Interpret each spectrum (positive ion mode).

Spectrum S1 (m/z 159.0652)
55.935[199]; 57.034[999] (C3H5O+); 57.070[23]; 60.045[46]; 61.029[91] (C2H5O2+);
72.045[85]; 72.081[38]; 72.937[48]; 86.096[20]; 88.968[58];
90.948[60]; 97.008[17]; 99.044[24]; 102.091[103]; 107.950[17];
113.964[40]; 114.055[20]; 114.092[18]; 117.055[108] (C5H9O3+); 117.960[19];
125.003[42]; 125.961[43]; 128.951[149]; 132.081[91]; 135.946[98];
146.961[97]; 153.956[59]; 159.065[458] (C7H11O4+ (precursor))
Annotation: Ion formula probably C7H11O4+. (p = 0.74). Elutes at 2.6 min.
Possible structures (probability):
  Glyceryl diacetate, CC(=O)OCC(CO)OC(C)=O as [M+H-H2O]+ (28%)
  (3-acetyloxy-2-hydroxypropyl) acetate, CC(=O)OCC(O)COC(C)=O as [M+H-H2O]+ (6%)
  2-acetyloxyprop-1-enyl acetate, CC(=O)OC=C(C)OC(C)=O as [M+H]+ (3%)
  other (63%)

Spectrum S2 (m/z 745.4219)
60.045[49] (C2H6NO+); 70.065[799] (C4H8N+); 71.069[57]; 72.081[242] (C4H10N+); 84.045[104] (C4H6NO+);
84.081[101] (C5H10N+); 86.097[999] (C5H12N+); 115.087[91] (C5H11N2O+); 129.103[90] (C6H13N2O+); 147.076[80] (C5H11N2O3+);
169.097[91] (C8H13N2O2+); 253.166[158] (C12H21N4O2+)
Annotation: Ion formula probably C31H57N10O11+. (p = 0.57). Elutes at 2.5 min.

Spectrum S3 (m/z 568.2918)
70.065[820] (C4H8N+); 71.069[31]; 72.081[292] (C4H10N+); 84.045[120] (C4H6NO+); 84.081[212] (C5H10N+);
86.097[595] (C5H12N+); 87.100[27]; 88.040[29]; 101.071[61] (C4H9N2O+); 102.055[91] (C4H8NO2+);
110.071[451] (C5H8N3+); 120.081[171] (C8H10N+); 129.102[245] (C6H13N2O+); 136.076[126] (C8H10NO+); 159.092[57] (C10H11N2+);
162.103[93] (C9H12N3+); 166.061[287] (C7H8N3O2+); 169.098[63] (C8H13N2O2+); 185.165[31]; 207.125[72] (C10H15N4O+);
209.104[144] (C9H13N4O2+); 219.088[26]; 235.119[999] (C11H15N4O2+); 236.122[68]; 304.176[56] (C14H26NO6+);
306.156[154] (C14H20N5O3+); 350.182[29]; 419.242[69]
Annotation: Ion formula probably C25H42N7O6S+. (p = 0.67). Elutes at 2.9 min.
Possible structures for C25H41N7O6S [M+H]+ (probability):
  CCC(C)C(NC(=O)C(C)NC(=O)C(Cc1cnc[nH]1)NC(=O)C1CCCN1)C(=O)NC(CCSC)C(=O)O (in silico) (9%)
  CSCCC(NC(=O)C(CC(C)C)NC(=O)C(C)NC(=O)C(Cc1cnc[nH]1)NC(=O)C1CCCN1)C(=O)O (in silico) (3%)
  other (88%)

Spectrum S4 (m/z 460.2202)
56.050[30] (C3H6N+); 60.045[34] (C2H6NO+); 70.065[567] (C4H8N+); 71.069[24]; 72.081[240] (C4H10N+);
74.060[58] (C3H8NO+); 84.045[120] (C4H6NO+); 84.081[260] (C5H10N+); 86.097[613] (C5H12N+); 87.100[22];
88.039[28] (C3H6NO2+); 98.060[22]; 102.055[64] (C4H8NO2+); 104.053[26]; 110.071[187] (C5H8N3+);
116.071[34] (C5H10NO2+); 120.081[207] (C8H10N+); 129.102[232] (C6H13N2O+); 136.076[78] (C8H10NO+); 169.027[27] (C9H6NaO2+);
173.129[31] (C8H17N2O2+); 183.113[25] (C9H15N2O2+); 185.164[33] (C10H21N2O+); 201.123[31] (C9H17N2O3+); 226.155[26] (C11H20N3O2+);
229.155[70] (C11H21N2O3+); 314.184[88] (C16H25N3NaO2+); 460.221[999] (C25H31N3NaO4+ (precursor))
Annotation: Ion C25H31N3NaO4+, likely [M+Na]+ of C25H31N3O4; structure open. (p = 0.76). Elutes at 2.9 min.
Possible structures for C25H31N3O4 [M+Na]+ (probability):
  Dicoumaroyl Spermidine, O=C(C=Cc1ccc(O)cc1)NCCCCNCCCNC(=O)C=Cc1ccc(O)cc1 (14%)
  O=C1CC(c2ccc(O)cc2)NCCCN(C(=O)C=Cc2ccc(O)cc2)CCCCN1 (13%)
  Lunarine, O=C1CCC23C=CC(=O)NCCCCNCCCNC(=O)C=Cc4ccc(c2c4)OC3C1 (8%)
  other (65%)

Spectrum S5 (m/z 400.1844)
55.055[37] (C4H7+); 56.050[34] (C3H6N+); 60.045[47] (C2H6NO+); 70.065[787] (C4H8N+); 72.081[636] (C4H10N+);
74.060[39] (C3H8NO+); 84.045[177] (C4H6NO+); 84.081[320] (C5H10N+); 86.097[804] (C5H12N+); 87.055[40] (C3H7N2O+);
88.039[79] (C3H6NO2+); 102.055[110] (C4H8NO2+); 110.071[329] (C5H8N3+); 116.071[153] (C5H10NO2+); 120.081[161] (C8H10N+);
129.102[427] (C6H13N2O+); 136.076[138] (C8H10NO+); 143.118[74] (C7H15N2O+); 156.077[35] (C6H10N3O2+); 157.134[44] (C8H17N2O+);
169.097[34] (C8H13N2O2+); 169.133[36] (C9H17N2O+); 185.129[148] (C9H17N2O2+); 210.074[44] (C8H13NNaO4+); 253.116[70] (C10H18N2NaO4+);
309.130[183] (C12H20N3NaO5+•); 356.159[72] (C17H23N3NaO4+); 400.184[999] (C19H27N3NaO5+ (precursor))
Annotation: Ion formula probably C19H27N3NaO5+. This scan alone may not settle the call. (p = 0.70). Elutes at 2.7 min.

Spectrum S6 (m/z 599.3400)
60.045[15]; 70.065[999] (C4H8N+); 72.081[113] (C4H10N+); 74.060[16]; 84.045[66] (C4H6NO+);
84.081[120] (C5H10N+); 86.097[252] (C5H12N+); 87.055[15]; 101.071[34]; 102.055[36];
104.053[15]; 110.071[73] (C5H8N3+); 115.087[34]; 120.081[53] (C8H10N+); 129.102[141] (C6H13N2O+);
136.076[36]; 169.133[30]; 183.149[167] (C10H19N2O+); 187.108[16]; 197.129[34];
211.144[39]; 215.139[560] (C10H19N2O3+); 216.142[16]; 229.155[39]; 254.114[122] (C11H16N3O4+);
272.125[63] (C11H18N3O5+); 357.213[40]; 385.209[33]
Annotation: Ion C27H47N6O9+, likely [M+H]+ of C27H46N6O9; structure open. (p = 0.74). Elutes at 2.8 min.
Possible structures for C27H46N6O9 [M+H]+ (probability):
  CCC(C)C(NC(=O)C1CCCN1C(=O)C(NC(=O)C(N)CCC(=O)O)C(C)CC)C(=O)NC(CCC(N)=O)C(=O)O (in silico) (5%)
  CCC(C)C(NC(=O)C(C)NC(=O)C(NC(=O)C1CCCN1C(=O)C(N)CCC(=O)O)C(C)CC)C(=O)NCC(=O)O (4%)
  CCC(C)C(NC(=O)C1CCCN1C(=O)C(CC(C)C)NC(=O)C(N)CCC(=O)O)C(=O)NC(CCC(N)=O)C(=O)O (in silico) (3%)
  other (88%)

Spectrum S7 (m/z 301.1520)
62.060[7]; 70.065[80] (C4H8N+); 72.081[26] (C4H10N+); 75.055[8]; 81.070[12];
84.081[28] (C5H10N+); 86.097[206] (C5H12N+); 87.100[7]; 102.091[91] (C5H12NO+); 110.071[6];
115.040[6]; 116.070[6]; 120.081[10]; 123.117[33] (C9H15+); 129.102[25] (C6H13N2O+);
132.102[13]; 142.063[27] (C8H9NNa+); 143.118[112] (C7H15N2O+); 154.084[77] (C6H13NNaO2+); 159.065[12];
165.896[6]; 171.113[29] (C8H15N2O2+); 188.068[473] (C9H11NNaO2+); 189.123[12]; 193.139[38];
202.107[28]; 216.123[24]; 301.152[999] (C15H22N2NaO3+ (precursor))
Annotation: Ion C15H22N2NaO3+, likely [M+Na]+ of C15H22N2O3; structure open. Likely class: Carboxylic acids and derivatives. (p = 0.81). Elutes at 2.6 min.

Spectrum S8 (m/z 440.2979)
56.050[55] (C3H6N+); 60.045[116] (C2H6NO+); 70.065[999] (C4H8N+); 72.081[535] (C4H10N+); 74.060[122] (C3H8NO+);
84.045[173] (C4H6NO+); 84.081[424] (C5H10N+); 86.097[950] (C5H12N+); 88.039[46] (C3H6NO2+); 101.071[177] (C4H9N2O+);
102.055[141] (C4H8NO2+); 110.071[444] (C5H8N3+); 112.087[67] (C5H10N3+); 115.087[151] (C5H11N2O+); 120.081[277] (C8H10N+);
129.102[497] (C6H13N2O+); 136.076[58] (C8H10NO+); 156.077[163] (C6H10N3O2+); 183.150[53] (C10H19N2O+); 211.144[46] (C11H19N2O2+);
253.166[849] (C12H21N4O2+); 254.171[47]; 270.192[486] (C12H24N5O2+); 341.266[73] (C16H33N6O2+); 368.279[204] (C19H36N4O3+•);
369.262[202]; 412.303[495] (C19H38N7O3+); 440.301[474] (C20H38N7O4+ (precursor))
Annotation: Ion formula probably C20H38N7O4+. This ion alone may not settle the call. (p = 0.59). Elutes at 2.5 min.

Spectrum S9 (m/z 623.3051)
55.055[31]; 56.050[45] (C3H6N+); 70.065[999] (C4H8N+); 72.081[637] (C4H10N+); 84.045[122] (C4H6NO+);
84.081[350] (C5H10N+); 86.097[397] (C5H12N+); 87.056[41] (C3H7N2O+); 101.071[31]; 102.055[39];
104.053[36]; 105.911[31]; 110.071[136] (C5H8N3+); 115.088[30]; 120.081[417] (C8H10N+);
129.102[291] (C6H13N2O+); 136.076[40] (C8H10NO+); 159.113[63] (C7H15N2O2+); 169.097[63] (C8H13N2O2+); 171.113[72] (C8H15N2O2+);
185.092[42] (C8H13N2O3+); 199.108[60] (C9H15N2O3+); 203.103[40] (C8H15N2O4+); 282.145[41] (C13H20N3O4+); 300.154[42];
318.166[183] (C13H24N3O6+); 462.509[36]
Annotation: Ion formula probably C28H43N6O10+. This scan alone may not settle the call. (p = 0.70). Elutes at 2.5 min.

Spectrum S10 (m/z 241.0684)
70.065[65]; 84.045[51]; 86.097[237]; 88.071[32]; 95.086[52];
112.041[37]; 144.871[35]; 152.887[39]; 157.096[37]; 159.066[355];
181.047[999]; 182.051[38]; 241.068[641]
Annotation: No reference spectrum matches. Formula: undetermined. Neutral losses: C2H4O2 to 181.047. Small ions: 159.066 C7H11O4+, 84.045 C4H6NO+, 70.065 C4H8N+. Elutes at 2.7 min.

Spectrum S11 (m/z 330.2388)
55.055[27]; 56.050[16]; 60.045[16]; 69.070[13]; 70.065[268] (C4H8N+);
72.081[999] (C4H10N+); 84.045[46] (C4H6NO+); 84.081[100] (C5H10N+); 86.097[338] (C5H12N+); 110.071[83] (C5H8N3+);
116.107[13]; 119.049[14]; 120.081[57] (C8H10N+); 129.102[99] (C6H13N2O+); 132.102[45] (C6H14NO2+);
136.077[78] (C8H10NO+); 137.079[15]; 157.097[15]; 157.979[12]; 159.112[12];
171.149[585] (C9H19N2O+); 172.153[23]; 185.165[124] (C10H21N2O+); 191.913[12]; 199.144[192] (C10H19N2O2+);
213.160[56] (C11H21N2O2+); 231.171[56] (C11H23N2O3+); 279.221[14]
Annotation: Ion C16H32N3O4+, likely [M+H]+ of C16H31N3O4; structure open. (p = 1.00). Elutes at 2.5 min.
Possible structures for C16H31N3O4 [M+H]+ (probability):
  Val-Val-Ile, CCC(C)C(NC(=O)C(NC(=O)C(N)C(C)C)C(C)C)C(=O)O (11%)
  other (89%)

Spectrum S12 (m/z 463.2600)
60.045[60] (C2H6NO+); 70.065[999] (C4H8N+); 71.069[47]; 72.081[217] (C4H10N+); 74.060[26];
84.045[133] (C4H6NO+); 84.081[221] (C5H10N+); 86.097[596] (C5H12N+); 87.055[28]; 102.055[55] (C4H8NO2+);
104.053[32]; 110.071[202] (C5H8N3+); 116.071[30]; 120.081[377] (C8H10N+); 126.055[25];
129.102[227] (C6H13N2O+); 136.076[89] (C8H10NO+); 159.077[25]; 159.092[73] (C10H11N2+); 169.133[25];
173.129[56] (C8H17N2O2+); 183.149[171] (C10H19N2O+); 201.123[33]; 211.145[113] (C11H19N2O2+); 217.134[156] (C13H17N2O+);
245.128[120] (C14H17N2O2+); 253.119[60] (C12H17N2O4+); 350.171[109]
Annotation: Ion formula probably C20H39N4O6S+. This scan alone may not settle the call. (p = 0.54). Elutes at 2.8 min.

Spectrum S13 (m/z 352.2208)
56.050[21] (C3H6N+); 60.045[32] (C2H6NO+); 69.070[17] (C5H9+); 70.065[400] (C4H8N+); 71.069[17];
72.081[249] (C4H10N+); 74.060[26] (C3H8NO+); 83.060[17] (C4H7N2+); 84.044[88] (C4H6NO+); 84.081[195] (C5H10N+);
86.097[414] (C5H12N+); 87.100[21]; 110.071[128] (C5H8N3+); 120.081[130] (C8H10N+); 129.102[201] (C6H13N2O+);
132.102[17] (C6H14NO2+); 136.076[164] (C8H10NO+); 140.068[75] (C5H11NNaO2+); 143.118[27] (C7H15N2O+); 150.052[67] (C6H9NNaO2+);
154.084[106] (C6H13NNaO2+); 159.113[96] (C7H15N2O2+); 173.129[24] (C8H17N2O2+); 187.109[18] (C11H16NaO+); 193.098[18] (C10H13N2O2+);
239.137[395] (C10H20N2NaO3+); 253.152[89] (C11H22N2NaO3+); 352.221[999] (C16H31N3NaO4+ (precursor))
Annotation: Ion C16H31N3NaO4+, likely [M+Na]+ of C16H31N3O4; structure open. (p = 0.74). Elutes at 2.5 min.
Possible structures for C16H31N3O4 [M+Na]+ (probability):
  Val-Val-Ile, CCC(C)C(NC(=O)C(NC(=O)C(N)C(C)C)C(C)C)C(=O)O (10%)
  Val-Val-Leu, CC(C)CC(NC(=O)C(NC(=O)C(N)C(C)C)C(C)C)C(=O)O (3%)
  other (87%)

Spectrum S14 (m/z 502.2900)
56.050[25]; 60.045[28]; 70.065[625] (C4H8N+); 72.081[316] (C4H10N+); 74.060[28];
84.045[269] (C4H6NO+); 84.081[275] (C5H10N+); 86.097[999] (C5H12N+); 87.055[28]; 87.100[51];
88.040[29]; 101.071[64] (C4H9N2O+); 102.055[178] (C4H8NO2+); 110.071[163] (C5H8N3+); 120.081[134] (C8H10N+);
129.066[236] (C5H9N2O2+); 129.102[284] (C6H13N2O+); 130.050[29]; 132.102[61] (C6H14NO2+); 136.076[34];
147.077[82] (C5H11N2O3+); 197.128[28]; 201.124[33]; 240.098[183] (C10H14N3O4+); 241.083[54] (C10H13N2O5+);
245.186[53] (C12H25N2O3+); 258.108[100] (C10H16N3O5+); 353.181[31]
Annotation: Ion formula probably C27H40N3O6+. This scan alone may not settle the call. (p = 0.66). Elutes at 2.8 min.

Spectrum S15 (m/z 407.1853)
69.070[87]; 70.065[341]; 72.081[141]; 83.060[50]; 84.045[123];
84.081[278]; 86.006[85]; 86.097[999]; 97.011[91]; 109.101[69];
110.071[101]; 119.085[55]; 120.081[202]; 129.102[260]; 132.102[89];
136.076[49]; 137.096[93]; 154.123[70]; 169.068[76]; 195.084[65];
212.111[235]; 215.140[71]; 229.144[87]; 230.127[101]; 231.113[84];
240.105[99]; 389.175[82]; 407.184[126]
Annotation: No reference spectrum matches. Tentative formulas, best first: C18H27N6O3S+, score 0.13. Small ions: 154.123 C9H16NO+, 137.096 C9H13O+, 132.102 C6H14NO2+, 129.102 C6H13N2O+, 120.081 C8H10N+, 119.085 C9H11+, 110.071 C5H8N3+, 109.101 C8H13+, 86.097 C5H12N+, 84.081 C5H10N+, 84.045 C4H6NO+, 72.081 C4H10N+, 70.065 C4H8N+, 69.070 C5H9+. Possible markers: 120.081 (phenylalanine immonium), 86.097 (leucine or isoleucine immonium), 84.081 (lysine or pipecolate immonium). Elutes at 2.9 min.

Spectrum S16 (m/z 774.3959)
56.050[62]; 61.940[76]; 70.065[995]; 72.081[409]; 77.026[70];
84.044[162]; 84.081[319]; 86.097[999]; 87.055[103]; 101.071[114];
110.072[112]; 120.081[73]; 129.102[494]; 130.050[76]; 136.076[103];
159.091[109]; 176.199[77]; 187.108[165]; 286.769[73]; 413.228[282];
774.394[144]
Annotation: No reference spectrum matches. Formula: undetermined. Small ions: 159.091 C10H11N2+, 136.076 C8H10NO+, 130.050 C5H8NO3+, 129.102 C6H13N2O+, 120.081 C8H10N+, 110.072 C5H8N3+, 101.071 C4H9N2O+, 87.055 C3H7N2O+, 86.097 C5H12N+, 84.081 C5H10N+, 84.044 C4H6NO+, 72.081 C4H10N+, 70.065 C4H8N+, 56.050 C3H6N+. Possible markers: 86.097 (leucine or isoleucine immonium), 84.081 (lysine or pipecolate immonium), 84.044 (glutamate or glutamine fragment). Elutes at 2.9 min.

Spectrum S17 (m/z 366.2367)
56.050[14]; 60.045[41] (C2H6NO+); 61.011[15]; 70.065[194] (C4H8N+); 72.081[121] (C4H10N+);
84.044[18] (C4H6NO+); 84.081[119] (C5H10N+); 86.097[345] (C5H12N+); 110.071[53] (C5H8N3+); 120.081[102] (C8H10N+);
129.103[77] (C6H13N2O+); 130.065[14]; 136.076[15]; 138.055[22] (C7H8NO2+); 140.068[42] (C5H11NNaO2+);
143.118[14]; 150.053[20] (C6H9NNaO2+); 154.084[186] (C6H13NNaO2+); 159.091[17]; 164.068[17] (C7H11NNaO2+);
166.086[52] (C9H12NO2+); 173.129[144] (C8H17N2O2+); 201.123[42] (C9H17N2O3+); 207.111[14]; 253.123[18];
253.152[429] (C11H22N2NaO3+); 267.167[22]; 366.237[999] (C17H33N3NaO4+ (precursor))
Annotation: Ion C17H33N3NaO4+, likely [M+Na]+ of C17H33N3O4; structure open. (p = 0.73). Elutes at 2.8 min.

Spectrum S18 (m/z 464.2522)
56.050[19] (C3H6N+); 60.045[43] (C2H6NO+); 69.070[15]; 70.065[419] (C4H8N+); 71.069[13];
72.081[180] (C4H10N+); 74.060[33] (C3H8NO+); 84.044[79] (C4H6NO+); 84.081[141] (C5H10N+); 86.097[438] (C5H12N+);
87.100[16]; 88.039[19] (C3H6NO2+); 101.071[17]; 102.055[51] (C4H8NO2+); 104.053[15];
110.071[150] (C5H8N3+); 120.081[125] (C8H10N+); 129.102[158] (C6H13N2O+); 136.076[67] (C8H10NO+); 156.077[20] (C6H10N3O2+);
167.081[15]; 169.133[13]; 183.149[16]; 187.144[20] (C9H19N2O2+); 188.071[12];
197.129[21] (C10H17N2O2+); 201.124[15]; 464.253[999] (C25H35N3NaO4+ (precursor))
Annotation: Ion C25H35N3NaO4+, likely [M+Na]+ of C25H35N3O4; structure open. Likely class: Phenols. This ion alone may not settle the call. (p = 0.77). Elutes at 2.7 min.

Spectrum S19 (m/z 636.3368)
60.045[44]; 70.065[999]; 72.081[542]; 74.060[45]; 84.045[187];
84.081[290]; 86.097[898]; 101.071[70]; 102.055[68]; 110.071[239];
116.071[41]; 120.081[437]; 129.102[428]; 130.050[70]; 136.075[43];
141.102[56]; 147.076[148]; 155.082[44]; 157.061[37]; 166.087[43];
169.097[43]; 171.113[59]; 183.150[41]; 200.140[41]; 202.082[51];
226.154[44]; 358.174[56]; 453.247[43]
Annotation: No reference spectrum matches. Formula: undetermined. Small ions: 171.113 C8H15N2O2+, 147.076 C5H11N2O3+, 141.102 C7H13N2O+, 130.050 C5H8NO3+, 129.102 C6H13N2O+, 120.081 C8H10N+, 110.071 C5H8N3+, 102.055 C4H8NO2+, 101.071 C4H9N2O+, 86.097 C5H12N+, 84.081 C5H10N+, 84.045 C4H6NO+, 72.081 C4H10N+, 70.065 C4H8N+. Possible markers: 120.081 (phenylalanine immonium), 110.071 (histidine immonium), 86.097 (leucine or isoleucine immonium). Elutes at 2.9 min.

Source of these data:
Sample origin: Mus musculus
Mass spectrometer: Q Exactive
Preparation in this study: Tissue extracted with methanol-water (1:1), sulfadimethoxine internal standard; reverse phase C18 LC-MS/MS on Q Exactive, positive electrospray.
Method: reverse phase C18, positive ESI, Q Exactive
Extract: methanol-water (1:1)
Title: ABX 3D Mouse Plates 1-16
